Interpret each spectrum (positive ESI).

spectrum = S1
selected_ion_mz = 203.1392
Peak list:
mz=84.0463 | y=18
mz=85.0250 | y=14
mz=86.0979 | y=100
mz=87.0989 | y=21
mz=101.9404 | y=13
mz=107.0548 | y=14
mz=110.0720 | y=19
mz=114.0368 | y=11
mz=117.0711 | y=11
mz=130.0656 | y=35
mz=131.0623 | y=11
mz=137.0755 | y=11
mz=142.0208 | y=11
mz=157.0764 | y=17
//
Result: Ion formula probably C9H19N2O3+. A better scan would help confirm this. Some main peaks are unassigned, so the spectrum may be mixed. Elutes at 26 s.

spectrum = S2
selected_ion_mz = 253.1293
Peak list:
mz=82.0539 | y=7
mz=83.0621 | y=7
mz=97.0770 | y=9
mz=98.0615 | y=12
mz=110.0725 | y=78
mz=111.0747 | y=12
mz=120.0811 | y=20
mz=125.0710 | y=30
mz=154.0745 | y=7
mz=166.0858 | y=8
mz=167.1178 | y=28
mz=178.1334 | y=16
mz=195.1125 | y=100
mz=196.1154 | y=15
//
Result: Likely formula C11H16N4O3 ([M+H]+, ion C11H17N4O3+). A better scan would help confirm this. Estimated probability 0.74. Elutes at 31 s.
Assigned peaks: 83.0621 = C4H7N2+ loss of C7H10N2O3; 97.0770 = C5H9N2+ loss of C6H8N2O3; 98.0615 = C5H8NO+ loss of C6H9N3O2; 110.0725 = C5H8N3+ loss of C6H9NO3; 120.0811 = C8H10N+ loss of C3H7N3O3; 125.0710 = C6H9N2O+ loss of C5H8N2O2; 166.0858 = C9H12NO2+ loss of C2H5N3O; 167.1178 = C9H15N2O+ loss of C2H2N2O2; 178.1334 = C10H16N3+ loss of CHNO3; 195.1125 = C10H15N2O2+ loss of CH2N2O
Candidates for C11H16N4O3 [M+H]+, with the chance of each: 0.08 Histidylproline, NC(Cc1c[nH]cn1)C(=O)N1CCCC1C(=O)O; 0.03 Pro-His, O=C(O)C(Cc1cnc[nH]1)NC(=O)C1CCCN1; 0.89 something else

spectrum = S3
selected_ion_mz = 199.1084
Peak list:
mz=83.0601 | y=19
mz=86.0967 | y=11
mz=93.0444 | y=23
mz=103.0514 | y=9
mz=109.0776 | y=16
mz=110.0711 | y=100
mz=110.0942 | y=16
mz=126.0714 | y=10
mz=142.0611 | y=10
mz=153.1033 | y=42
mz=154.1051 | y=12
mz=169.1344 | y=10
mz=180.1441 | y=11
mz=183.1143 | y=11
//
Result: Ion formula probably C9H15N2O3+. A better scan would help confirm this. Elutes at 31 s.

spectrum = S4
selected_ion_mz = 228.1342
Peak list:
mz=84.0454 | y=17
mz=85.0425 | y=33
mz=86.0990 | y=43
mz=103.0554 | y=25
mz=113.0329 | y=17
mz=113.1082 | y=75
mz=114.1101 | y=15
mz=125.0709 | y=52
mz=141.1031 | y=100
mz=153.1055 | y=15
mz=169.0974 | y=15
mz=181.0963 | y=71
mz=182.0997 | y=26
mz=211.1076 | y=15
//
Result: Likely formula C10H17N3O3 ([M+H]+, ion C10H18N3O3+). Class: Carboxylic acids and derivatives. A better scan would help confirm this. Estimated probability 0.91. Elutes at 34 s.
Assigned peaks: 84.0454 = C4H6NO+ loss of C6H12N2O2; 103.0554 = C8H7+ loss of C2H11N3O3; 113.1082 = C6H13N2+ loss of C4H5NO3; 125.0709 = C6H9N2O+ loss of C4H9NO2; 141.1031 = C7H13N2O+ loss of C3H5NO2; 169.0974 = C8H13N2O2+ loss of C2H5NO; 181.0963 = C9H13N2O2+ loss of CH5NO; 211.1076 = C10H15N2O3+ loss of NH3
Candidates for C10H17N3O3 [M+H]+, with the chance of each: 0.12 CC(C)CC1NC(=O)C(CC(N)=O)NC1=O; 0.12 Cordycedipeptide A, CCC(C)C1NC(=O)C(CC(N)=O)NC1=O; 0.76 something else

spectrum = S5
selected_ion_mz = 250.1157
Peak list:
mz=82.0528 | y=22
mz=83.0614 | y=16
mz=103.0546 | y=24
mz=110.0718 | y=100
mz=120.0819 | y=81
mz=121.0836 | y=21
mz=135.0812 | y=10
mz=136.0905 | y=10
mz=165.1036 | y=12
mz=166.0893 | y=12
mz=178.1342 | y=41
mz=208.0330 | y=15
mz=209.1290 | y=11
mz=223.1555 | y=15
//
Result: Likely formula C10H17N3O3 ([M+Na]+, ion C10H17N3NaO3+). This ion alone may not settle the call. Estimated probability 0.77. Elutes at 34 s.
Assigned peaks: 83.0614 = C4H7N2+ loss of C6H10NNaO3; 103.0546 = C8H7+ loss of C2H10N3NaO3; 110.0718 = C5H8N3+ loss of C5H9NaO3; 120.0819 = C8H10N+ loss of C2H7N2NaO3; 135.0812 = C9H11O+ loss of CH6N3NaO2; 165.1036 = C9H13N2O+ loss of CH4NNaO2

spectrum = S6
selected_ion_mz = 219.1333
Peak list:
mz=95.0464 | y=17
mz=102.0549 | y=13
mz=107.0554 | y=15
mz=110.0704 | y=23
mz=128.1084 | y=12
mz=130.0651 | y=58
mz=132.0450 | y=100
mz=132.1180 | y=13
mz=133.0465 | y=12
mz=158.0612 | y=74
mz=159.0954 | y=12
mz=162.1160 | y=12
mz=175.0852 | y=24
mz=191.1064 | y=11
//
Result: By mass alone: 102.0549 C4H8NO2+. Elutes at 35 s.

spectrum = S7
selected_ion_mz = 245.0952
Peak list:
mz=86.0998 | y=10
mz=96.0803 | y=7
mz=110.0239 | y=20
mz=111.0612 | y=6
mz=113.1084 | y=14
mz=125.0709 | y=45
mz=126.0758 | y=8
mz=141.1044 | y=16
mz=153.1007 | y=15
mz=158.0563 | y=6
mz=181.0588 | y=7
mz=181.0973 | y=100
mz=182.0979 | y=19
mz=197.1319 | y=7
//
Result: [M+H]+ of C10H16N2O3S; a weak lead is Cyclo(L-Pro-OMet), C[S+]([O-])CCC1NC(=O)C2CCCN2C1=O or something close to it. Class: Carboxylic acids and derivatives. A better scan would help confirm this. Estimated probability 0.56. Elutes at 35 s.
Assigned peaks: 96.0803 = C6H10N+ loss of C4H7NO3S; 110.0239 = C5H4NO2+ loss of C5H13NOS; 113.1084 = C6H13N2+ loss of C4H4O3S; 125.0709 = C6H9N2O+ loss of C4H8O2S; 141.1044 = C7H13N2O+ loss of C3H4O2S; 181.0973 = C9H13N2O2+ loss of CH4OS
Candidates for C10H16N2O3S [M+H]+, with the chance of each: 0.56 Cyclo(L-Pro-OMet), C[S+]([O-])CCC1NC(=O)C2CCCN2C1=O; 0.44 something else

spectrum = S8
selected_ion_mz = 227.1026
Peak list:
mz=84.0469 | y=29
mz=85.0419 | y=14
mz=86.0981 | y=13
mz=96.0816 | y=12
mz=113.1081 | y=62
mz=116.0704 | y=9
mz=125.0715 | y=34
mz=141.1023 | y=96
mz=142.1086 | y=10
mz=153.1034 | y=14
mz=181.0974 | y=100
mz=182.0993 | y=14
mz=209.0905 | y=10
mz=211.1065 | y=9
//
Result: [M+H]+ of C10H14N2O4; a weak lead is Cyclo(Pro-Glu), O=C(O)CCC1NC(=O)C2CCCN2C1=O or something close to it. Class: Carboxylic acids and derivatives. Estimated probability 0.50. Elutes at 37 s.
Assigned peaks: 86.0981 = C5H12N+ loss of C5H3NO4; 96.0816 = C6H10N+ loss of C4H5NO4; 113.1081 = C6H13N2+ loss of C4H2O4; 116.0704 = C5H10NO2+ loss of C5H5NO2; 125.0715 = C6H9N2O+ loss of C4H6O3; 141.1023 = C7H13N2O+ loss of C3H2O3; 153.1034 = C8H13N2O+ loss of C2H2O3; 181.0974 = C9H13N2O2+ loss of CH2O2; 209.0905 = C10H13N2O3+ loss of H2O
Candidates for C10H14N2O4 [M+H]+, with the chance of each: 0.30 Cyclo(Pro-Glu), O=C(O)CCC1NC(=O)C2CCCN2C1=O; 0.70 something else

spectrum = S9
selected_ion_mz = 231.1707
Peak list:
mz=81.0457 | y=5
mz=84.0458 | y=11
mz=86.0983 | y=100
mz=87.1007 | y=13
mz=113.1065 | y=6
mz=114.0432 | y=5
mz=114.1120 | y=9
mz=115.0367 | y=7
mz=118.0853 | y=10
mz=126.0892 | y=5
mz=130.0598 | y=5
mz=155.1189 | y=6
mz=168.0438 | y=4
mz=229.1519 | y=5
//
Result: Likely formula C11H22N2O3 ([M+H]+, ion C11H23N2O3+). Class: Carboxylic acids and derivatives. Estimated probability 0.83. Elutes at 40 s.
Assigned peaks: 81.0457 = C4H5N2+ loss of C7H18O3; 84.0458 = C4H6NO+ loss of C7H17NO2; 86.0983 = C5H12N+ loss of C6H11NO3; 113.1065 = C6H13N2+ loss of C5H10O3; 118.0853 = C5H12NO2+ loss of C6H11NO; 155.1189 = C8H15N2O+ loss of C3H8O2

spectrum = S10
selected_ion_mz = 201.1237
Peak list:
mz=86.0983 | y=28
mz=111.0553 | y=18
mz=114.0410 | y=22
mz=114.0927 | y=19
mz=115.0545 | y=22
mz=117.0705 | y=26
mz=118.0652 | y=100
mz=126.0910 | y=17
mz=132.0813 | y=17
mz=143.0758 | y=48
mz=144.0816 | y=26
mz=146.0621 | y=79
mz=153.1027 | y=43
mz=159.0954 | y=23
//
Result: Neutral losses: C2H5NO2 to 126.0910. By mass alone: 86.0983 C5H12N+. Elutes at 42 s.

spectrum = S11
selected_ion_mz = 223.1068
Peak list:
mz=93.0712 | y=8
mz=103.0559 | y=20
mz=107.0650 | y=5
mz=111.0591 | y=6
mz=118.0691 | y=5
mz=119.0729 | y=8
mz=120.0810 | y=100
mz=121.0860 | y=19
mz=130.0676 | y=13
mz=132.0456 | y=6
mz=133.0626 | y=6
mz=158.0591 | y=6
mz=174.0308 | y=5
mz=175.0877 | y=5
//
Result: Likely formula C11H14N2O3 ([M+H]+, ion C11H15N2O3+). Estimated probability 0.80. Elutes at 43 s.
Assigned peaks: 93.0712 = C7H9+ loss of C4H6N2O3; 103.0559 = C8H7+ loss of C3H8N2O3; 120.0810 = C8H10N+ loss of C3H5NO3; 132.0456 = C8H6NO+ loss of C3H9NO2; 133.0626 = C4H9N2O3+ loss of C7H6; 158.0591 = C10H8NO+ loss of CH7NO2; 175.0877 = C10H11N2O+ loss of CH4O2

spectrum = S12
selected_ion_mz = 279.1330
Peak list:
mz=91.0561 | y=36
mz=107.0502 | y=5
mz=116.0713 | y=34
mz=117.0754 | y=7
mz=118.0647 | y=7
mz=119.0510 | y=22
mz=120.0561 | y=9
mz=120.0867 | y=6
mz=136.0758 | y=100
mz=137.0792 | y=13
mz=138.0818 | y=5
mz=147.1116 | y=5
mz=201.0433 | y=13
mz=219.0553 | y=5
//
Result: [M+H]+ of C14H18N2O4; probably tyrosyl-proline, NC(Cc1ccc(O)cc1)C(=O)N1CCCC1C(=O)O or a near isomer. Class: Carboxylic acids and derivatives. Estimated probability 0.89. Elutes at 45 s.
Assigned peaks: 91.0561 = C7H7+ loss of C7H12N2O4; 107.0502 = C7H7O+ loss of C7H12N2O3; 116.0713 = C5H10NO2+ loss of C9H9NO2; 118.0647 = C8H8N+ loss of C6H11NO4; 119.0510 = C8H7O+ loss of C6H12N2O3; 136.0758 = C8H10NO+ loss of C6H9NO3; 147.1116 = C6H15N2O2+ loss of C8H4O2
Candidates for C14H18N2O4 [M+H]+, with the chance of each: 0.89 tyrosyl-proline, NC(Cc1ccc(O)cc1)C(=O)N1CCCC1C(=O)O; 0.11 something else

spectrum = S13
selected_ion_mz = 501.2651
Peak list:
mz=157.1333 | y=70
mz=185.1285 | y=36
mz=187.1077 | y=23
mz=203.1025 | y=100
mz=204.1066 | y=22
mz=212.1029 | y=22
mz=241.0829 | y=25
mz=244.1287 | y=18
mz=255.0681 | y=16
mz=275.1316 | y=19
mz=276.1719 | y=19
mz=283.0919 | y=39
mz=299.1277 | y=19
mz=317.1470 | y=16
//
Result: Likely formula C21H36N6O8 ([M+H]+, ion C21H37N6O8+). Class: Polypeptides. A better scan would help confirm this. Estimated probability 0.92. Elutes at 45 s.
Assigned peaks: 157.1333 = C8H17N2O+; 185.1285 = C9H17N2O2+; 187.1077 = C8H15N2O3+; 212.1029 = C9H14N3O3+; 276.1719 = C15H22N3O2+; 317.1470 = C12H21N4O6+ loss of C9H16N2O2
Candidates for C21H36N6O8 [M+H]+, with the chance of each: 0.06 CC(C)CC(NC(=O)C(C)N)C(=O)NC(CC(N)=O)C(=O)N1CCCC1C(=O)NC(CO)C(=O)O (in silico); 0.04 CCC(C)C(NC(=O)C(C)N)C(=O)NC(CC(N)=O)C(=O)N1CCCC1C(=O)NC(CO)C(=O)O (in silico); 0.90 something else

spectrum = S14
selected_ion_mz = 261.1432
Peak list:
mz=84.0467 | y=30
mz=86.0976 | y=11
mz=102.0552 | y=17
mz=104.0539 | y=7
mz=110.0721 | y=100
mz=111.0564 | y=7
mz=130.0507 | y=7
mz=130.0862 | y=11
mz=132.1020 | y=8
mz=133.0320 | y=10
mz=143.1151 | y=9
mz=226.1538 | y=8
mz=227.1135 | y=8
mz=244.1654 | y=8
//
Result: Ion formula probably C11H21N2O5+. The call may need more than this one scan. Estimated probability 0.54. Elutes at 46 s.
Assigned peaks: 86.0976 = C5H12N+ loss of C6H9NO5; 102.0552 = C4H8NO2+ loss of C7H13NO3; 111.0564 = C5H7N2O+ loss of C6H14O4; 130.0507 = C5H8NO3+ loss of C6H13NO2; 130.0862 = C6H12NO2+ loss of C5H9NO3; 132.1020 = C6H14NO2+ loss of C5H7NO3

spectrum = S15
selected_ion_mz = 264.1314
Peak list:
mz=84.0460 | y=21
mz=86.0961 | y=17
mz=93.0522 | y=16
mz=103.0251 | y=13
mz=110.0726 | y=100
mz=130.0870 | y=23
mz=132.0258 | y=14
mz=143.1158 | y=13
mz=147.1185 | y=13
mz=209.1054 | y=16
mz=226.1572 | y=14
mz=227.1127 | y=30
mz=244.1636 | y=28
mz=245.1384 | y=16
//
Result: By mass alone: 86.0961 C5H12N+, 84.0460 C4H6NO+. Elutes at 50 s.

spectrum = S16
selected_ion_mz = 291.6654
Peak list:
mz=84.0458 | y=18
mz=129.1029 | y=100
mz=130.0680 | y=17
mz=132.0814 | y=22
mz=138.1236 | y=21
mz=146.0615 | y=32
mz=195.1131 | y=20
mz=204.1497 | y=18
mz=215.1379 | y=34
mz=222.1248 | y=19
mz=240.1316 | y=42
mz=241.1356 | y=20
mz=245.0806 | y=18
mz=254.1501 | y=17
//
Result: By mass alone: 84.0458 C4H6NO+. Elutes at 52 s.

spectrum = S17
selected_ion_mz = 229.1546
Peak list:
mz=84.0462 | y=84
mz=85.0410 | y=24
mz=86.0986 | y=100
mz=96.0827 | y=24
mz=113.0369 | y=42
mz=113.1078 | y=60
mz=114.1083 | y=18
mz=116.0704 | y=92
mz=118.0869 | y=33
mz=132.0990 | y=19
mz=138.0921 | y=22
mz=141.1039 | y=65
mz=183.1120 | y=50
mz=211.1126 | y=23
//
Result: Likely formula C11H20N2O3 ([M+H]+, ion C11H21N2O3+). A better scan would help confirm this. Estimated probability 0.73. Elutes at 53 s.
Assigned peaks: 84.0462 = C4H6NO+ loss of C7H15NO2; 85.0410 = C3H5N2O+ loss of C8H16O2; 86.0986 = C5H12N+ loss of C6H9NO3; 96.0827 = C6H10N+ loss of C5H11NO3; 113.1078 = C6H13N2+ loss of C5H8O3; 116.0704 = C5H10NO2+ loss of C6H11NO; 118.0869 = C5H12NO2+ loss of C6H9NO; 138.0921 = C8H12NO+ loss of C3H9NO2; 141.1039 = C7H13N2O+ loss of C4H8O2; 183.1120 = C9H15N2O2+ loss of C2H6O

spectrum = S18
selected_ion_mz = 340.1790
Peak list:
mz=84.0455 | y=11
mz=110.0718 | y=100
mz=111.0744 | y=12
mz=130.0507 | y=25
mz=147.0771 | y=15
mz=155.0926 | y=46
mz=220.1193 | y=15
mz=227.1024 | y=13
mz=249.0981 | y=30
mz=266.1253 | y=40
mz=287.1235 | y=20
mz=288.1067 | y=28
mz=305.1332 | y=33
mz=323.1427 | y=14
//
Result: Reads as metal adduct ion. Estimated probability 0.62. Elutes at 57 s.

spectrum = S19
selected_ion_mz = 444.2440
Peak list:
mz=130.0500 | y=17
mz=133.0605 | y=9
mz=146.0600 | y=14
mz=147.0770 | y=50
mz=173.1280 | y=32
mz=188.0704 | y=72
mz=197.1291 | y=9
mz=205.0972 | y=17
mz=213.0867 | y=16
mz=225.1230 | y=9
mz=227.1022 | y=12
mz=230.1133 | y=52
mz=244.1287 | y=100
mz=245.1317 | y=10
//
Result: Likely formula C19H33N5O7 ([M+H]+, ion C19H34N5O7+). Estimated probability 0.89. Elutes at 59 s.
Assigned peaks: 130.0500 = C5H8NO3+; 133.0605 = C4H9N2O3+; 146.0600 = C9H8NO+; 147.0770 = C5H11N2O3+; 173.1280 = C8H17N2O2+; 188.0704 = C11H10NO2+; 197.1291 = C10H17N2O2+; 205.0972 = C11H13N2O2+; 213.0867 = C9H13N2O4+; 225.1230 = C11H17N2O3+; 227.1022 = C10H15N2O4+; 230.1133 = C9H16N3O4+

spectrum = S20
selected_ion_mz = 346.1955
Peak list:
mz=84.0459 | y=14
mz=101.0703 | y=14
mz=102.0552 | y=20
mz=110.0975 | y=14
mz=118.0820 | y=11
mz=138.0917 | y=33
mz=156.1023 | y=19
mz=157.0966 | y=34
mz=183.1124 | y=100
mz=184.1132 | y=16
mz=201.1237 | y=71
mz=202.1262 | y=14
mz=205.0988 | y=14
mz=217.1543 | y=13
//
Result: Likely formula C15H27N3O6 ([M+H]+, ion C15H28N3O6+). A better scan would help confirm this. Estimated probability 0.79. Elutes at 60 s.
Assigned peaks: 84.0459 = C4H6NO+; 101.0703 = C4H9N2O+; 102.0552 = C4H8NO2+; 110.0975 = C7H12N+; 138.0917 = C8H12NO+; 156.1023 = C8H14NO2+ loss of C7H14N2O4; 157.0966 = C7H13N2O2+ loss of C8H15NO4; 183.1124 = C9H15N2O2+ loss of C6H13NO4; 201.1237 = C9H17N2O3+ loss of C6H11NO3; 217.1543 = C10H21N2O3+ loss of C5H7NO3
Candidates for C15H27N3O6 [M+H]+, with the chance of each: 0.34 Glu-Val-Val, CC(C)C(NC(=O)C(NC(=O)C(N)CCC(=O)O)C(C)C)C(=O)O; 0.66 something else

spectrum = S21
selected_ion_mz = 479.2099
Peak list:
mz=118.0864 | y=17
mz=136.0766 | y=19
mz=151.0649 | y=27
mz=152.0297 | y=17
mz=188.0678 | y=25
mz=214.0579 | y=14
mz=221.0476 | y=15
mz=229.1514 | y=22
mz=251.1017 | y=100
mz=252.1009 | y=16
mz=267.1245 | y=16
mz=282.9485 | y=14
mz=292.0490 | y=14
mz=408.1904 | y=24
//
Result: Ion formula probably C20H32N4NaO8+. This ion alone may not settle the call. Estimated probability 0.76. Elutes at 63 s.
Assigned peaks: 118.0864 = C5H12NO2+; 136.0766 = C8H10NO+; 229.1514 = C9H22N2NaO3+

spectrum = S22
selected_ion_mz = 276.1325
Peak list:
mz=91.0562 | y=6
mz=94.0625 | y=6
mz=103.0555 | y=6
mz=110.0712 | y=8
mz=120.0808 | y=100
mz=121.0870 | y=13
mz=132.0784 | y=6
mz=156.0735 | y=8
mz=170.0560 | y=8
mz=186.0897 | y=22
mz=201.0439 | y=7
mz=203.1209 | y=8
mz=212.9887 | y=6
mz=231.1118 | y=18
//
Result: Ion formula probably C14H18N3O3+. A better scan would help confirm this. Estimated probability 0.83. Elutes at 66 s.
Assigned peaks: 91.0562 = C7H7+ loss of C7H11N3O3; 103.0555 = C8H7+ loss of C6H11N3O3; 110.0712 = C5H8N3+ loss of C9H10O3; 120.0808 = C8H10N+ loss of C6H8N2O3; 170.0560 = C6H8N3O3+ loss of C8H10; 186.0897 = C7H12N3O3+ loss of C7H6; 203.1209 = C12H15N2O+ loss of C2H3NO2; 231.1118 = C13H15N2O2+ loss of CH3NO
Candidates for C14H17N3O3 [M+H]+, with the chance of each: 0.46 Cyclo(S-Phe-S-Gln), NC(=O)CCC1NC(=O)C(Cc2ccccc2)NC1=O; 0.54 something else

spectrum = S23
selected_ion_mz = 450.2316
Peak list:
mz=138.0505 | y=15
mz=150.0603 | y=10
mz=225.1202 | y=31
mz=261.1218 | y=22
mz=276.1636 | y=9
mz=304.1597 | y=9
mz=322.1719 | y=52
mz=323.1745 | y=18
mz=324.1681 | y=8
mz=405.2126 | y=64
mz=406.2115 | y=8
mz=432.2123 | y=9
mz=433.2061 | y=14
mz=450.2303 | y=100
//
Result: Likely formula C19H33N5O6 ([M+Na]+, ion C19H33N5NaO6+). Class: Polypeptides. A better scan would help confirm this. Estimated probability 0.92. Elutes at 68 s.
Assigned peaks: 405.2126 = C18H30N4NaO5+ loss of CH3NO; 433.2061 = C19H30N4NaO6+ loss of NH3; 450.2303 = precursor
Candidates for C19H33N5O6 [M+Na]+, with the chance of each: 0.12 CC(C)CC(NC(=O)C(C)N)C(=O)N1CCCC1C(=O)NC(CCC(N)=O)C(=O)O (in silico); 0.04 CCC(C)C(NC(=O)C(C)N)C(=O)N1CCCC1C(=O)NC(CCC(N)=O)C(=O)O (in silico); 0.84 something else

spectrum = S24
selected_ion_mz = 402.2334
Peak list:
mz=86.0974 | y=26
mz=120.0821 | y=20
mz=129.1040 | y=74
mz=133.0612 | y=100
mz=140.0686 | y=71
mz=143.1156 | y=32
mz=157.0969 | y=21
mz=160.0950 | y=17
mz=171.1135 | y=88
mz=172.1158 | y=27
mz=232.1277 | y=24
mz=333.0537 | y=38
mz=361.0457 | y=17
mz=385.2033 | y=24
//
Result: Likely formula C17H31N5O6 ([M+H]+, ion C17H32N5O6+). A better scan would help confirm this. Estimated probability 0.90. Elutes at 69 s.
Assigned peaks: 86.0974 = C5H12N+; 120.0821 = C8H10N+; 129.1040 = C6H13N2O+; 133.0612 = C4H9N2O3+; 157.0969 = C7H13N2O2+; 171.1135 = C8H15N2O2+; 232.1277 = C9H18N3O4+ loss of C8H14N2O2

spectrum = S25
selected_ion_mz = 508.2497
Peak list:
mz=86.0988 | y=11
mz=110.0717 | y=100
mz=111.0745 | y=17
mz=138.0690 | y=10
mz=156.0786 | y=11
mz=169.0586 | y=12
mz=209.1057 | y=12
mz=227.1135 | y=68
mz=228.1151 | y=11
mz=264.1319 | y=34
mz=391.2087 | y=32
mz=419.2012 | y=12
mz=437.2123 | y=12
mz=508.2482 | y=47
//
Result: Likely formula C22H33N7O7 ([M+H]+, ion C22H34N7O7+). Class: Polypeptides. Estimated probability 0.87. Elutes at 69 s.
Assigned peaks: 110.0717 = C5H8N3+; 264.1319 = C8H18N5O5+; 391.2087 = C18H27N6O4+ loss of C4H7NO3; 419.2012 = C19H27N6O5+ loss of C3H7NO2; 437.2123 = C19H29N6O6+ loss of C3H5NO; 508.2482 = precursor
Candidates for C22H33N7O7 [M+H]+, with the chance of each: 0.07 CC(C)CC(NC(=O)CNC(=O)C1CCC(=O)N1)C(=O)NC(Cc1cnc[nH]1)C(=O)NC(C)C(=O)O (in silico); 0.05 CCC(C)C(NC(=O)CNC(=O)C1CCC(=O)N1)C(=O)NC(Cc1cnc[nH]1)C(=O)NC(C)C(=O)O (in silico); 0.88 something else

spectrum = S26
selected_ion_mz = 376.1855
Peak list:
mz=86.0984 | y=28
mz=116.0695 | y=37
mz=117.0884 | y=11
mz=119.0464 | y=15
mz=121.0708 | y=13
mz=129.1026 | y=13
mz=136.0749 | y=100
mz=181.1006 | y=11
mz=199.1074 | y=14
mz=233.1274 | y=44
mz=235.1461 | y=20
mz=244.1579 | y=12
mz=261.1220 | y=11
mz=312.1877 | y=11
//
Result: Likely formula C19H25N3O5 ([M+H]+, ion C19H26N3O5+). A better scan would help confirm this. Estimated probability 0.90. Elutes at 71 s.
Assigned peaks: 86.0984 = C5H12N+; 116.0695 = C5H10NO2+; 119.0464 = C3H7N2O3+; 129.1026 = C6H13N2O+; 136.0749 = C8H10NO+; 181.1006 = C14H13+ loss of C5H13N3O5; 199.1074 = C9H15N2O3+ loss of C10H11NO2; 233.1274 = C13H17N2O2+ loss of C6H9NO3; 235.1461 = C13H19N2O2+ loss of C6H7NO3; 261.1220 = C14H17N2O3+ loss of C5H9NO2
Candidates for C19H25N3O5 [M+H]+, with the chance of each: 0.35 Pro-Tyr-Pro, O=C(NC(Cc1ccc(O)cc1)C(=O)N1CCCC1C(=O)O)C1CCCN1; 0.03 Tyr-Pro-Pro, NC(Cc1ccc(O)cc1)C(=O)N1CCCC1C(=O)N1CCCC1C(=O)O; 0.62 something else

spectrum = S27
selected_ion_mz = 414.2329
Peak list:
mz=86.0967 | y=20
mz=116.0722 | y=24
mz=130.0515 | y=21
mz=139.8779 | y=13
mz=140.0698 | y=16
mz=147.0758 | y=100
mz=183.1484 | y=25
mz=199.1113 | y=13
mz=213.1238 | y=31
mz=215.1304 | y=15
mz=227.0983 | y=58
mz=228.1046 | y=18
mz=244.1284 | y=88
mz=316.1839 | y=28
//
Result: Likely formula C18H31N5O6 ([M+H]+, ion C18H32N5O6+). A better scan would help confirm this. Estimated probability 0.81. Elutes at 72 s.
Assigned peaks: 86.0967 = C5H12N+; 116.0722 = C5H10NO2+; 130.0515 = C5H8NO3+; 199.1113 = C14H15O+; 213.1238 = C10H17N2O3+; 227.0983 = C5H15N4O6+ loss of C13H17N
Candidates for C18H31N5O6 [M+H]+, with the chance of each: 0.09 CCC(C)C(NC(=O)CN)C(=O)N1CCCC1C(=O)NC(CCC(N)=O)C(=O)O (in silico); 0.08 CC(C)CC(NC(=O)CN)C(=O)N1CCCC1C(=O)NC(CCC(N)=O)C(=O)O (in silico); 0.83 something else

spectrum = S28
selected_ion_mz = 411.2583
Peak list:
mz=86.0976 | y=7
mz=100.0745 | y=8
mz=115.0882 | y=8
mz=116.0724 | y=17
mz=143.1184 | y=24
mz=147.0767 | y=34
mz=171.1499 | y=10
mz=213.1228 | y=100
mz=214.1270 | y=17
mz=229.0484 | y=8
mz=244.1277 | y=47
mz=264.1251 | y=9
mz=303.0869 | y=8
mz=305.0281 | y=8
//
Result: [M+H]+ of C20H34N4O5; a weak lead is CC(C)C(N)C(=O)NC(C(=O)N1CCCC1C(=O)N1CCCC1C(=O)O)C(C)C or something close to it. Class: Polypeptides. A better scan would help confirm this. Estimated probability 0.63. Elutes at 73 s.
Assigned peaks: 86.0976 = C5H12N+; 115.0882 = C5H11N2O+; 116.0724 = C5H10NO2+; 143.1184 = C7H15N2O+; 147.0767 = C5H11N2O3+; 171.1499 = C9H19N2O+; 213.1228 = C10H17N2O3+ loss of C10H18N2O2; 244.1277 = C10H18N3O4+ loss of C10H17NO; 264.1251 = C14H18NO4+ loss of C6H17N3O
Candidates for C20H34N4O5 [M+H]+, with the chance of each: 0.63 CC(C)C(N)C(=O)NC(C(=O)N1CCCC1C(=O)N1CCCC1C(=O)O)C(C)C; 0.37 something else

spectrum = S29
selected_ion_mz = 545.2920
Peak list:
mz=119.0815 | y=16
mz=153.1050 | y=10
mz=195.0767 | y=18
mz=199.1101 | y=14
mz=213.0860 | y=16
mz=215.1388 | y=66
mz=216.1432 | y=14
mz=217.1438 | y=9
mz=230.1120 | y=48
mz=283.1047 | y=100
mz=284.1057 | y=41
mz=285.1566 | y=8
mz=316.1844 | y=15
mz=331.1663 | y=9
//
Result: Likely formula C23H40N6O9 ([M+H]+, ion C23H41N6O9+). Class: Carboxylic acids and derivatives. Estimated probability 0.90. Elutes at 74 s.
Assigned peaks: 119.0815 = C4H11N2O2+; 195.0767 = C9H11N2O3+; 199.1101 = C9H15N2O3+; 215.1388 = C10H19N2O3+
Candidates for C23H40N6O9 [M+H]+, with the chance of each: 0.18 CC(C)C(NC(=O)C1CCCN1C(=O)C(NC(=O)C(CCC(N)=O)NC(=O)C(N)C(C)O)C(C)O)C(=O)O (in silico); 0.82 something else

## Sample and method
Organism or sample type: Staphylococcus aureus
Mass spectrometer: maxis
Preparation in this study: Untargeted reversed-phase C18 HRLC-MS/MS on a Bruker maxis instrument.
Medium: CA-MHB
Study: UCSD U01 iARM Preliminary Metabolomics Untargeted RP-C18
